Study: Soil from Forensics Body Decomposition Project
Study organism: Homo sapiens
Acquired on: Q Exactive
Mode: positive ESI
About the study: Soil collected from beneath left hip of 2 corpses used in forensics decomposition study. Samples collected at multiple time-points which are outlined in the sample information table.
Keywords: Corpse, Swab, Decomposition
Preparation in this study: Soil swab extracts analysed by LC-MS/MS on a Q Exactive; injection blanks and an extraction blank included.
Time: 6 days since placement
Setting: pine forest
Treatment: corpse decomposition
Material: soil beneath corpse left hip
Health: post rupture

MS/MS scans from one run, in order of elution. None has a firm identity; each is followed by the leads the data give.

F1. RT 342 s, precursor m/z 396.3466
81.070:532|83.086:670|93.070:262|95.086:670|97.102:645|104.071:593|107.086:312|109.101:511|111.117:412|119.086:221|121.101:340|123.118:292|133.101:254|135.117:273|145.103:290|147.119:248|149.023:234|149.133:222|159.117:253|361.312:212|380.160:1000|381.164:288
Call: Composition C24H46NO3+; not identified further.
Fragment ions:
  361.312 C24H41O2+ loss of H2O + NH3
  159.117 C12H15+
  149.133 C11H17+
  135.117 C10H15+
  133.101 C10H13+
  121.101 C9H13+
  119.086 C9H11+
  111.117 C8H15+
  109.101 C8H13+
  107.086 C8H11+
  97.102 C7H13+
  95.086 C7H11+
  93.070 C7H9+
  83.086 C6H11+
  81.070 C6H9+

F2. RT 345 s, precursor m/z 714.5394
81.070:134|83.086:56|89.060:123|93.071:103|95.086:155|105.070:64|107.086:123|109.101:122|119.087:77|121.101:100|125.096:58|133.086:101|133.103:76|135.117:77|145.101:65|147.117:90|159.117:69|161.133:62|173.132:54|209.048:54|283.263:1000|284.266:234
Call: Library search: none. No formula scored well. Small ions: 173.132 C13H17+, 161.133 C12H17+, 159.117 C12H15+, 147.117 C11H15+, 145.101 C11H13+, 135.117 C10H15+, 121.101 C9H13+, 109.101 C8H13+, 107.086 C8H11+, 105.070 C8H9+, 95.086 C7H11+, 89.060 C4H9O2+, 83.086 C6H11+, 81.070 C6H9+.

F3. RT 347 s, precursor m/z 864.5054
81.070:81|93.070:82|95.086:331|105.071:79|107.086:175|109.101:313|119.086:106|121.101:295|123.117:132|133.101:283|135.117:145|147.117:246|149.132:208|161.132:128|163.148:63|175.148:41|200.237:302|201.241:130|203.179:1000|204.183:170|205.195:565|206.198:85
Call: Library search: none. No formula scored well. Small ions: 163.148 C12H19+, 161.132 C12H17+, 149.132 C11H17+, 147.117 C11H15+, 135.117 C10H15+, 133.101 C10H13+, 123.117 C9H15+, 121.101 C9H13+, 119.086 C9H11+, 109.101 C8H13+, 107.086 C8H11+, 95.086 C7H11+, 93.070 C7H9+, 81.070 C6H9+.
